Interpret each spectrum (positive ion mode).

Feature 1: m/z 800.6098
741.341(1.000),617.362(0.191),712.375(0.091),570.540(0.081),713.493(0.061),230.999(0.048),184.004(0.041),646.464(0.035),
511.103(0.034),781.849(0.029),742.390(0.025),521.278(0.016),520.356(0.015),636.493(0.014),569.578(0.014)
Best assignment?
Best ion formula, uncertain: C45H87NO8P+. A better scan would help confirm this. Some main peaks are unassigned, so the spectrum may be mixed. Elutes at 949 s.

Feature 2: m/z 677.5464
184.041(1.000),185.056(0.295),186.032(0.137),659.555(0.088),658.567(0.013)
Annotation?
Best ion formula, uncertain: C37H76N2O6P+. The selected precursor is its M+2 isotope peak. Elutes at 939 s.

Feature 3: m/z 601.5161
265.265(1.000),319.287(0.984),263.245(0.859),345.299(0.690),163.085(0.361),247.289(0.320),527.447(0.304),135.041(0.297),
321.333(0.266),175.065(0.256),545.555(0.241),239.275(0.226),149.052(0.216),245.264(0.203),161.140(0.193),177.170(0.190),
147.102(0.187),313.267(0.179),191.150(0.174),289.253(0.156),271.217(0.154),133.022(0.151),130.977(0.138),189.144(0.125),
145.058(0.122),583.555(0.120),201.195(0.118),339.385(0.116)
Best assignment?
Best ion formula, uncertain: C39H69O4+. A better scan would help confirm this. Elutes at 928 s.

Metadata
Acquired on: LTQ Velos ETD
Sample: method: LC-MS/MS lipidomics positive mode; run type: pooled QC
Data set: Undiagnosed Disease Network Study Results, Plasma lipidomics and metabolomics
